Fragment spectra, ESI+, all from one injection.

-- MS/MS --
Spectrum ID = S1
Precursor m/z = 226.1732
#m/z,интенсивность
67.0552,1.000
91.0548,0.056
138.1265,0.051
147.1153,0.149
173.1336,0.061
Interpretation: Not annotated. tR 636 s.

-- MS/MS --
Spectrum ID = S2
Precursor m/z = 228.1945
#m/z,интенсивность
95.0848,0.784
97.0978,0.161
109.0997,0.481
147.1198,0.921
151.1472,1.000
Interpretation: Fragments with one fitting formula: 151.1472 C11H19+, 95.0848 C7H11+. tR 656 s.

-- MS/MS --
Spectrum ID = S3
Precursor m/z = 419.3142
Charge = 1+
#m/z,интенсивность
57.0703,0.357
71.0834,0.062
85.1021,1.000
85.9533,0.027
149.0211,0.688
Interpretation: Ion formula C26H43O4+; adduct and structure open. tR 657 s.

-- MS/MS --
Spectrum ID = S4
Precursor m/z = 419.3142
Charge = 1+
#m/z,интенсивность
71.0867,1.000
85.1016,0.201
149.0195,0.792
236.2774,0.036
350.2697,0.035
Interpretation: [M+H]+ of C26H42O4, probably Maxacalcitol, C=C1C(=CC=C2CCCC3(C)C2CCC3C(C)OCCC(C)(C)O)CC(O)CC1O. tR 681 s.

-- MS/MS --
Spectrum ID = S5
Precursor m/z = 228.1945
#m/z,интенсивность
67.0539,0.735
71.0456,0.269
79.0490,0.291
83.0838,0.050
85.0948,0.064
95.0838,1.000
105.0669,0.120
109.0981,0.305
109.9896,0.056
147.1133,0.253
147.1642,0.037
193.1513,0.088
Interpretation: Best ion formula, uncertain: C13H26NO2+. This spectrum alone may not be enough to confirm it. Much of the strong signal is not assigned to this ion. tR 711 s.

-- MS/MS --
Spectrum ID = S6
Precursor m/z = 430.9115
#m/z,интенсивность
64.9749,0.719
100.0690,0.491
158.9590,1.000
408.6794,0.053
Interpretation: Likely inorganic or metal-containing ion. Estimated probability 0.65. tR 714 s.

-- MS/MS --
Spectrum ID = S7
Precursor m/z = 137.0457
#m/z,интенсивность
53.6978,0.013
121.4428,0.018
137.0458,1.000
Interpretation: Best ion formula, uncertain: C5H5N4O+. A better scan would help confirm this. tR 718 s.

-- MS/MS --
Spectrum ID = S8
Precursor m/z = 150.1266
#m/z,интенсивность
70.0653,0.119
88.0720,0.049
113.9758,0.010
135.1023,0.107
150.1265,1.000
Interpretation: Best ion formula, uncertain: C10H16N+. This spectrum alone may not be enough to confirm it. tR 730 s.

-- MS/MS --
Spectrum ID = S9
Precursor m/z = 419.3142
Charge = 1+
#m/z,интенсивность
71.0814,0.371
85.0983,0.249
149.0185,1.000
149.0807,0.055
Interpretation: Best ion formula, uncertain: C26H43O4+. A better scan would help confirm this. Much of the strong signal is not assigned to this ion. tR 744 s.

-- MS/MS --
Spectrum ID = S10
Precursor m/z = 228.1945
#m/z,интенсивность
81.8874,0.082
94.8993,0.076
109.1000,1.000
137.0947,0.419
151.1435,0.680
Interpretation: Best ion formula, uncertain: C13H26NO2+. A better scan would help confirm this. Much of the strong signal is not assigned to this ion. tR 761 s.

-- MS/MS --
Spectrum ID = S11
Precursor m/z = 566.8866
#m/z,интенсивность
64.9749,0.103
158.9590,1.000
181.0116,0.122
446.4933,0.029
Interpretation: Likely inorganic or metal-containing ion. Estimated probability 0.65. tR 766 s.

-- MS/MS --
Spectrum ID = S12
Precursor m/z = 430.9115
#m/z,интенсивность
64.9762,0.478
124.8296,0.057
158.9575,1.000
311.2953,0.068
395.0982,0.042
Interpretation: Likely inorganic or metal-containing ion. Estimated probability 0.65. tR 775 s.

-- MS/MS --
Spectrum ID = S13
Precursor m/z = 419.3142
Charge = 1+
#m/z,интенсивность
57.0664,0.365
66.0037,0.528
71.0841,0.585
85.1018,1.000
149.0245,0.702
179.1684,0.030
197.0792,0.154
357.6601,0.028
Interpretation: Ion formula C26H43O4+; adduct and structure open. A better scan would help confirm this. tR 784 s.

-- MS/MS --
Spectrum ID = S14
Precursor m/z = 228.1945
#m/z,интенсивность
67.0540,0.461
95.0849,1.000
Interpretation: Ion formula C13H26NO2+; adduct and structure open. Estimated probability 1.00. tR 787 s.
Peak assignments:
- 95.0849 C7H11+ (loss of C6H15NO2)
- 67.0540 C5H7+ (loss of C8H19NO2)

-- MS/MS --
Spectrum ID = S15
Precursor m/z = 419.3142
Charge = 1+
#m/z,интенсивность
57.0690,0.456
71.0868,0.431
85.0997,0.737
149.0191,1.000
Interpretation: Best ion formula, uncertain: C26H43O4+. A better scan would help confirm this. Much of the strong signal is not assigned to this ion. tR 814 s.

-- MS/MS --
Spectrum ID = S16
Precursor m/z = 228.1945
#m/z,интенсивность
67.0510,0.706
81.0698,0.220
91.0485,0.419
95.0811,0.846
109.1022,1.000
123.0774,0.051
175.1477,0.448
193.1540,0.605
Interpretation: Best ion formula, uncertain: C13H26NO2+. This spectrum alone may not be enough to confirm it. tR 819 s.

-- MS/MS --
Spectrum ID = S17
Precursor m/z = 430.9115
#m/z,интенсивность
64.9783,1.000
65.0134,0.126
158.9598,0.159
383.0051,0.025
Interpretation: Likely inorganic or metal-containing ion. Estimated probability 0.65. tR 866 s.

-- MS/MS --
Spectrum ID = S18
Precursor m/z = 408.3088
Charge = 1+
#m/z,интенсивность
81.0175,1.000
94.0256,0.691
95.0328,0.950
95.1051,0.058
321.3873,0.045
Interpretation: Formula candidates: C24H42NO4+ (score 0.37, explains 86%). tR 869 s.

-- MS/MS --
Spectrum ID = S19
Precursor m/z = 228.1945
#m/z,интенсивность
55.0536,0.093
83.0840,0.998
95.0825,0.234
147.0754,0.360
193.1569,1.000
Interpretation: Precursor loses H2O + NH3 to 193.1569. Fragments with one fitting formula: 55.0536 C4H7+. tR 871 s.

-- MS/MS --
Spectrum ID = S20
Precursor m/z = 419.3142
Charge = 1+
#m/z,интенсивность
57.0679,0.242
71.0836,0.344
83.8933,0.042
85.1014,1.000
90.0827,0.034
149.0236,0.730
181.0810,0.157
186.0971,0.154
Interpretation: Ion formula C26H43O4+; adduct and structure open. A better scan would help confirm this. tR 877 s.

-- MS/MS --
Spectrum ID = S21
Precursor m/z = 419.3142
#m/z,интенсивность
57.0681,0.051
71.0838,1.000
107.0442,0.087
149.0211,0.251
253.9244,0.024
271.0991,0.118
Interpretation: Ion formula C26H43O4+; adduct and structure open. A better scan would help confirm this. Much of the strong signal is not assigned to this ion. tR 909 s.

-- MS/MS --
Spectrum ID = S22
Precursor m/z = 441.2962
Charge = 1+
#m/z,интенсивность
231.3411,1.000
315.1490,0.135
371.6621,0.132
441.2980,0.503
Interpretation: Ion formula C26H42NaO4+; adduct and structure open. This ion alone may not settle the call. Much of the strong signal is not assigned to this ion. tR 957 s.

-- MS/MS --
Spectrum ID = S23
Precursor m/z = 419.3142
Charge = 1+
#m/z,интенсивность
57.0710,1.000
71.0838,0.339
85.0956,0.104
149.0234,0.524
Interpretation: Ion formula C26H43O4+; adduct and structure open. A better scan would help confirm this. tR 960 s.

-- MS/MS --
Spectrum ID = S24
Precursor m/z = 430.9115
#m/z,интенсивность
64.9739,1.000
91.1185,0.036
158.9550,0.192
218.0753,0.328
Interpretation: Likely inorganic or metal-containing ion. Estimated probability 0.65. tR 966 s.

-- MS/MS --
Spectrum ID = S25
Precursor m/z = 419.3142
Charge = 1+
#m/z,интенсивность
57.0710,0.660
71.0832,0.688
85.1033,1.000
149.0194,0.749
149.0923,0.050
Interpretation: Best ion formula, uncertain: C26H43O4+. This spectrum alone may not be enough to confirm it. Much of the strong signal is not assigned to this ion. tR 992 s.

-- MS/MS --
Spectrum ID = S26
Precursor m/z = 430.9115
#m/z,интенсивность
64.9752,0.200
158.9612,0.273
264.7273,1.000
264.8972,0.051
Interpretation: Likely inorganic or metal-containing ion. Estimated probability 0.65. tR 996 s.

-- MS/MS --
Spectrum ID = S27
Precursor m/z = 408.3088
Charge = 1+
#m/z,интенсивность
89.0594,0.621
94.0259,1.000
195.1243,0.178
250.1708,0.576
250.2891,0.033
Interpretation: Fragments with one fitting formula: 89.0594 C4H9O2+. Formula candidates: C24H42NO4+ (score 0.20, explains 70%). tR 996 s.

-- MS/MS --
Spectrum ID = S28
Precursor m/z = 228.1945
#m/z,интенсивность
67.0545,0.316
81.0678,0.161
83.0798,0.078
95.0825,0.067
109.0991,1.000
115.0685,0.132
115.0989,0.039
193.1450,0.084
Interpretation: Ion formula C13H26NO2+; adduct and structure open. A better scan would help confirm this. Much of the strong signal is not assigned to this ion. tR 1011 s.

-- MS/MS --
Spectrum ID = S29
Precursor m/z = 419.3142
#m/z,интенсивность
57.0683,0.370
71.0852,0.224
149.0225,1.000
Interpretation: C26H43O4+; most likely C26H42O4 as [M+H]+. No structure assigned. Estimated probability 0.98. tR 1044 s.
Peak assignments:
- 149.0225 C8H5O3+
- 71.0852 C5H11+
Structure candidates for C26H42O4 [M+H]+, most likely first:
- 0.30 Diisononyl phthalate, CC(C)CCCCCCOC(=O)c1ccccc1C(=O)OCCCCCCC(C)C
- 0.07 Bis(3,5,5-trimethylhexyl) phthalate, CC(CCOC(=O)c1ccccc1C(=O)OCCC(C)CC(C)(C)C)CC(C)(C)C
- 0.05 CC(C)CCCCCCCOC(=O)c1ccccc1C(=O)OCCCCCC(C)C
- 0.03 bis(2,6-dimethylheptyl) benzene-1,2-dicarboxylate, CC(C)CCCC(C)COC(=O)c1ccccc1C(=O)OCC(C)CCCC(C)C
- 0.55 other

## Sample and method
MS platform: 6530A Q-TOF LC/MS
Preparation in this study: Standards analysed by LC-MS/MS on an Agilent 6530A Q-TOF with collision energies of 10, 20 and 30 eV.
Material: schizokinen (precursor m/z 421)
Run type: standard
Title: Schizokinen and its analogues - MS2 - molecular networking
